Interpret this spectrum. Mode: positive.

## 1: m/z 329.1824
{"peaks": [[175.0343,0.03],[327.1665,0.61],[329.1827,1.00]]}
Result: Tentative formulas, best first: C20H23F2N2+ 0.85; C14H25N4O5+ 0.14. Top candidate: [M+H]+ of C20H22F2N2. Retention 2.6 min.

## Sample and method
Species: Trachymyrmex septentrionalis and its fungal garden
Mass spectrometer: impact HD
Sample metadata: chamber: top; material: fungus garden; extract: dichloromethane:methanol 2:1; latitude and longitude as deposited: 34.69 N, 78.62 W
Study: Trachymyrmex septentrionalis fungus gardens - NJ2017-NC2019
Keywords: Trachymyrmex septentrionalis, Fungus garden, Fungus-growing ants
